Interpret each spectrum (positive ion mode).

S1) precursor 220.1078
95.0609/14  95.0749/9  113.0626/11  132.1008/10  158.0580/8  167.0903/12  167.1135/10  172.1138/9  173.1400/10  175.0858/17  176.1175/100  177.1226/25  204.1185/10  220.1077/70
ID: Candidate ion formulas, none certain: C11H14N3O2+ 0.11. Mass differences fit CO2 to 176.1175, CH3NO to 175.0858. Retention 47 s.

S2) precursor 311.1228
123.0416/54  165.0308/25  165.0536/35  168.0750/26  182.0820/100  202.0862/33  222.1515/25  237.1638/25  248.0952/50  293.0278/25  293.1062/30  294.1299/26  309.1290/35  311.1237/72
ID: Tentatively Glutamyltyrosine, NC(CCC(=O)NC(Cc1ccc(O)cc1)C(=O)O)C(=O)O or a related isomer (C14H18N2O6, [M+H]+). Retention 49 s.

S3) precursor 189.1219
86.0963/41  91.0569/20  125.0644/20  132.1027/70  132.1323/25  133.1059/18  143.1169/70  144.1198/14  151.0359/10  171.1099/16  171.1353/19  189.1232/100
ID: Likely Gly-Leu, CC(C)CC(NC(=O)CN)C(=O)O or a close isomer (C8H16N2O3, [M+H]+). Likely class: Carboxylic acids and derivatives. This scan alone may not settle the call. Confidence 0.75. Retention 49 s.
Peak assignments: m/z 189.1232 precursor; m/z 143.1169 C7H15N2O+; m/z 132.1027 C6H14NO2+; m/z 86.0963 C5H12N+
Structure candidates for C8H16N2O3 [M+H]+, most likely first: Gly-Leu, CC(C)CC(NC(=O)CN)C(=O)O 75%; Gly-Ile, CCC(C)C(NC(=O)CN)C(=O)O 3%; not listed 22%

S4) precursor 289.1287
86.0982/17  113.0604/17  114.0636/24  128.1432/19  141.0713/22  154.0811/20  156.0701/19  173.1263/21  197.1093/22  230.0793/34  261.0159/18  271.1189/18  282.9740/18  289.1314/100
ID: Tentative composition C14H17N4O3+. Retention 55 s.

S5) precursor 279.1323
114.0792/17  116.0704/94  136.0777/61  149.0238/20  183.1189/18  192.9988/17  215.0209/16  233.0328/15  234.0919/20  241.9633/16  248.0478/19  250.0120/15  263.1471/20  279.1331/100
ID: Tentatively tyrosyl-proline, NC(Cc1ccc(O)cc1)C(=O)N1CCCC1C(=O)O or a related isomer (C14H18N2O4, [M+H]+). Retention 63 s.

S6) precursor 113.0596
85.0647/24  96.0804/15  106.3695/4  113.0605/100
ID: Ion C6H9O2+, likely [M+H]+ of C6H8O2; structure open. This scan alone may not settle the call. Confidence 0.85. Retention 72 s.
Peak assignments: m/z 113.0605 precursor; m/z 85.0647 C5H9O+
Structure candidates for C6H8O2 [M+H]+, most likely first: 3-Methyl-1,2-cyclopentanedione, CC1CCC(=O)C1=O 11%; 4-methyl-2-oxopent-3-enal, CC(C)=CC(=O)C=O 6%; 2-methylpent-2-enedial, CC(C=O)=CCC=O 3%; not listed 80%

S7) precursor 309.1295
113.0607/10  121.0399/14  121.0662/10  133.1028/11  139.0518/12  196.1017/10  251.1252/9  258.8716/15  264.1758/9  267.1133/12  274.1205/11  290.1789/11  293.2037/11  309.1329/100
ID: Tentative composition C14H22NaO6+. This ion alone may not settle the call. Retention 95 s.

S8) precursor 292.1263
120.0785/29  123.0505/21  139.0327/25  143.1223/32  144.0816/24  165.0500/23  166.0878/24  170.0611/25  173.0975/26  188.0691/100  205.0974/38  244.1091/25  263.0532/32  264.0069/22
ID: Tentative composition C14H18N3O4+. This scan alone may not settle the call. Confidence 0.70. Retention 115 s.
Peak assignments: m/z 244.1091 C13H14N3O2+; m/z 205.0974 C11H13N2O2+; m/z 188.0691 C11H10NO2+; m/z 173.0975 C12H13O+; m/z 170.0611 C11H8NO+; m/z 166.0878 C9H12NO2+; m/z 144.0816 C10H10N+
Structure candidates for C14H17N3O4 [M+H]+, most likely first: NC(CO)C(=O)NC(Cc1c[nH]c2ccccc12)C(=O)O 24%; not listed 76%

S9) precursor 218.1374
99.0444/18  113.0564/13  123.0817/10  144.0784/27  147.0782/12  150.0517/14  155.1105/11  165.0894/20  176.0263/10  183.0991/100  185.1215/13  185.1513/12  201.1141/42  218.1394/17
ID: Tentative composition C10H20NO4+. Retention 118 s.

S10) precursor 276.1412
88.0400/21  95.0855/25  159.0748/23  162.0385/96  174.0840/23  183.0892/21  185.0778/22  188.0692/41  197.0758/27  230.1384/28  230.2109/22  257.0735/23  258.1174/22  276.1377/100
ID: Mass differences fit CH2O2 to 230.1384, C3H9NO2 to 185.0778. Small ions: 88.0400 C3H6NO2+. Retention 119 s.

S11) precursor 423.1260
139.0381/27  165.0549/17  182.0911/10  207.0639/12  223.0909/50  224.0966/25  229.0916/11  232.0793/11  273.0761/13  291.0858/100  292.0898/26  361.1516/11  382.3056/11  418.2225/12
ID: Tentatively Oc1ccc(C2Oc3cc(OC4OCC(O)C(O)C4O)cc(O)c3CC2O)cc1O or a related isomer (C20H22O10, [M+H]+). Likely class: Flavonoids. Confidence 0.58. Retention 123 s.
Peak assignments: m/z 291.0858 C15H15O6+; m/z 273.0761 C15H13O5+; m/z 207.0639 C11H11O4+; m/z 165.0549 C9H9O3+; m/z 139.0381 C7H7O3+
Structure candidates for C20H22O10 [M+H]+, most likely first: Oc1ccc(C2Oc3cc(OC4OCC(O)C(O)C4O)cc(O)c3CC2O)cc1O 22%; OCC1OC(Oc2cc(O)c3c(c2)OC(c2ccc(O)c(O)c2)C(O)C3)C(O)C1O 5%; Oc1cc(OC2OCC(O)C(O)C2O)c2c(c1)OC(c1ccc(O)c(O)c1)C(O)C2 4%; Oc1cc(O)c2c(c1)OC(c1ccc(O)c(O)c1)C(OC1OCC(O)C(O)C1O)C2 4%; not listed 65%

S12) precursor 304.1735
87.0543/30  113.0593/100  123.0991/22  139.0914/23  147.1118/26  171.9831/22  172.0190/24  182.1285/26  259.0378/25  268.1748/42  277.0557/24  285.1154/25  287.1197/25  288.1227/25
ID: Candidate ion formulas, none certain: C15H22N5O2+ 0.10. Small ions: 87.0543 C3H7N2O+. Retention 125 s.

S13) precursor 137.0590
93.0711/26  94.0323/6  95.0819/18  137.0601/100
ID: Ion C8H9O2+, likely [M+H]+ of C8H8O2; structure open. Confidence 0.87. Retention 131 s.
Peak assignments: m/z 137.0601 precursor; m/z 93.0711 C7H9+
Structure candidates for C8H8O2 [M+H]+, most likely first: o-Toluic acid, Cc1ccccc1C(=O)O 41%; bicyclo[4.2.0]oct-3-ene-7,8-dione, O=C1C(=O)C2CC=CCC12 11%; not listed 48%

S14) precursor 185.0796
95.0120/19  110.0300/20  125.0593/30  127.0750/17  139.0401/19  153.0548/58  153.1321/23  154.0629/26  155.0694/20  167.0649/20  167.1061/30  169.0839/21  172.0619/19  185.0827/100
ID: Tentative composition C9H13O4+. Retention 132 s.

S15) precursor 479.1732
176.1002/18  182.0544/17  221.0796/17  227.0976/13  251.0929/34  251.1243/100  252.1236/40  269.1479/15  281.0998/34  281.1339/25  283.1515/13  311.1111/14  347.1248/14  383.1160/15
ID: The ion is C20H31O13+. This scan alone may not settle the call. Much of the strong signal is not assigned to this ion. Retention 134 s.

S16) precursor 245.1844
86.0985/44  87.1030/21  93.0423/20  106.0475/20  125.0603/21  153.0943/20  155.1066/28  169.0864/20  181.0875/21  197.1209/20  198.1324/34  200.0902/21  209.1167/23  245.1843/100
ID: Tentative composition C12H25N2O3+. This scan alone may not settle the call. Retention 135 s.

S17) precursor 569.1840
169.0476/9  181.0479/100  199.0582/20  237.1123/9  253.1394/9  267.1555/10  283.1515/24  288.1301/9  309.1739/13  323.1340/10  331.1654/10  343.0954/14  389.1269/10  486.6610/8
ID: Tentative composition C26H33O14+. This scan alone may not settle the call. Confidence 0.80. Retention 149 s.
Peak assignments: m/z 323.1340 C13H23O9+; m/z 237.1123 C13H17O4+; m/z 199.0582 C9H11O5+; m/z 181.0479 C9H9O4+

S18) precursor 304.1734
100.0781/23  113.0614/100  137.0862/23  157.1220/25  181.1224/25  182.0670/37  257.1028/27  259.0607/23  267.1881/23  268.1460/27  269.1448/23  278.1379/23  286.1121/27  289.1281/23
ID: Tentative composition C14H26NO6+. This spectrum alone may not be enough to confirm it. Much of the strong signal is not assigned to this ion. Retention 149 s.

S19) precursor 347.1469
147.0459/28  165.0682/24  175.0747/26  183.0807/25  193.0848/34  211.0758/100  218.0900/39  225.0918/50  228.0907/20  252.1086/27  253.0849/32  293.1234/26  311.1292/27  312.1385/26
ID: Tentative composition C19H23O6+. This scan alone may not settle the call. Confidence 0.73. Retention 150 s.
Peak assignments: m/z 311.1292 C19H19O4+; m/z 253.0849 C16H13O3+; m/z 225.0918 C15H13O2+; m/z 211.0758 C14H11O2+; m/z 193.0848 C11H13O3+; m/z 183.0807 C13H11O+; m/z 175.0747 C11H11O2+; m/z 165.0682 C13H9+; m/z 147.0459 C9H7O2+

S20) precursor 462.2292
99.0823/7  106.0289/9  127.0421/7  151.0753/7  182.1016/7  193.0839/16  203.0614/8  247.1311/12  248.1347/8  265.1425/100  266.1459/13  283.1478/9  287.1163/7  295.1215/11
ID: Tentative composition C21H36NO10+. This scan alone may not settle the call. Confidence 0.78. Retention 152 s.
Peak assignments: m/z 265.1425 C15H21O4+; m/z 247.1311 C15H19O3+; m/z 193.0839 C11H13O3+; m/z 182.1016 C6H16NO5+; m/z 151.0753 C9H11O2+; m/z 99.0823 C6H11O+

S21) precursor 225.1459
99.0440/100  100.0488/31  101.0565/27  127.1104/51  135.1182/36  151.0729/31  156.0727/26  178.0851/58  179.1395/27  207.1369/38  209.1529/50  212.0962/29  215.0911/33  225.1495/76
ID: The ion is C13H21O3+. This scan alone may not settle the call. Retention 161 s.

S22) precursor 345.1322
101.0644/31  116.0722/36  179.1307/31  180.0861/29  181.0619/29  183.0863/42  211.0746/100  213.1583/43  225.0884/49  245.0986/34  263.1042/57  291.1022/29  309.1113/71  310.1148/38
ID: Mass differences fit 2 H2O to 309.1113, 3 H2O to 291.1022. Small ions: 116.0722 C5H10NO2+. Retention 164 s.

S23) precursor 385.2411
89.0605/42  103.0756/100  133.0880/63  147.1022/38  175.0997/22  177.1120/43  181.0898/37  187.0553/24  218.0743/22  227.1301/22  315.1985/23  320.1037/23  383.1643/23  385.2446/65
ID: Tentative composition C17H37O9+. This scan alone may not settle the call. Much of the strong signal is not assigned to this ion. Retention 166 s.

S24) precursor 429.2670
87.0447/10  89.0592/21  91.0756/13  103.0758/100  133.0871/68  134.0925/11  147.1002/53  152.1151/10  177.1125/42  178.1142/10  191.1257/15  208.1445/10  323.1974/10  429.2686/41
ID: Tentative composition C19H41O10+. Confidence 0.60. Retention 172 s.
Peak assignments: m/z 429.2686 precursor; m/z 191.1257 C9H19O4+; m/z 177.1125 C8H17O4+; m/z 147.1002 C7H15O3+; m/z 133.0871 C6H13O3+; m/z 103.0758 C5H11O2+; m/z 91.0756 C4H11O2+; m/z 89.0592 C4H9O2+; m/z 87.0447 C4H7O2+

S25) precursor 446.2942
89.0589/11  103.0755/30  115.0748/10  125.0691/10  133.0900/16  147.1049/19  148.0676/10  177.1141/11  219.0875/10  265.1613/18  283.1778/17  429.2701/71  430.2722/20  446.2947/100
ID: The ion is C19H44NO10+. This scan alone may not settle the call. Confidence 0.93. Retention 173 s.
Peak assignments: m/z 446.2947 precursor; m/z 429.2701 C19H41O10+; m/z 283.1778 C12H27O7+; m/z 219.0875 C9H15O6+; m/z 177.1141 C8H17O4+; m/z 115.0748 C6H11O2+; m/z 103.0755 C5H11O2+; m/z 89.0589 C4H9O2+

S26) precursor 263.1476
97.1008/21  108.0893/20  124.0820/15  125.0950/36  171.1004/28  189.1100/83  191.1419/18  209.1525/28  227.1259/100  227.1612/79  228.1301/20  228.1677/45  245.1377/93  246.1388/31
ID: A weak lead: MG 9:1;O2, C12H22O6, [M+H]+. Much of the strong signal is not assigned to this ion. Retention 175 s.

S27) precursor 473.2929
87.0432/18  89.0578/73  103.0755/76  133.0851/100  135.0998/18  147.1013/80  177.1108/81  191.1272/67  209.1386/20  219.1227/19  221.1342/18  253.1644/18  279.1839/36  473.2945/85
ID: Ion C21H45O11+, likely [M+H]+ of C21H44O11; structure open. Likely class: Organooxygen compounds. Confidence 0.75. Retention 178 s.
Peak assignments: m/z 473.2945 precursor; m/z 253.1644 C11H25O6+; m/z 221.1342 C17H17+; m/z 219.1227 C10H19O5+; m/z 209.1386 C9H21O5+; m/z 191.1272 C9H19O4+; m/z 177.1108 C8H17O4+; m/z 147.1013 C7H15O3+; m/z 135.0998 C6H15O3+; m/z 133.0851 C6H13O3+; m/z 103.0755 C5H11O2+; m/z 89.0578 C4H9O2+; m/z 87.0432 C4H7O2+
Structure candidates for C21H44O11 [M+H]+, most likely first: COCCOCCOCCOCCOCCOCCOCCOCCOCCOCCO 43%; CC(O)COCCOCCOCCOCCOCCOCCOCCOCCOCCO 4%; OCCCOCCOCCOCCOCCOCCOCCOCCOCCOCCO (in silico) 3%; not listed 50%

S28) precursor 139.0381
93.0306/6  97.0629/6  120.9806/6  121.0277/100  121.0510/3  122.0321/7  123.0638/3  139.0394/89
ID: Ion C7H7O3+, likely [M+H]+ of C7H6O3; structure open. This scan alone may not settle the call. Confidence 0.76. Retention 178 s.
Peak assignments: m/z 139.0394 precursor; m/z 121.0277 C7H5O2+
Structure candidates for C7H6O3 [M+H]+, most likely first: Salicylic acid, O=C(O)c1ccccc1O 10%; 2-pyran-4-ylideneacetic acid, O=C(O)C=C1C=COC=C1 4%; 4-Hydroxybenzoic acid, O=C(O)c1ccc(O)cc1 4%; 3-(furan-2-yl)prop-2-enoic acid, O=C(O)C=Cc1ccco1 3%; not listed 79%

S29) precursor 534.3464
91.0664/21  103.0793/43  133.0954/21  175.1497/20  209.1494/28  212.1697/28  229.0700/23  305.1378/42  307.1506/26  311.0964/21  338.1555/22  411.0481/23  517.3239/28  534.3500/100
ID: The ion is C23H52NO12+. This scan alone may not settle the call. Much of the strong signal is not assigned to this ion. Retention 185 s.

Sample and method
Organism: Homo sapiens
MS platform: maXis
Study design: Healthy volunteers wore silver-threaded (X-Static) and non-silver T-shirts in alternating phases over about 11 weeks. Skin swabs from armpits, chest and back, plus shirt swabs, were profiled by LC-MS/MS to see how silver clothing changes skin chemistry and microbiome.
Run details: time: Week 3; method: reverse phase C18, positive ESI, Maxis Impact II; material: skin swab, upper back; clinical group: healthy
Data set: Lululemon clothes study
Repository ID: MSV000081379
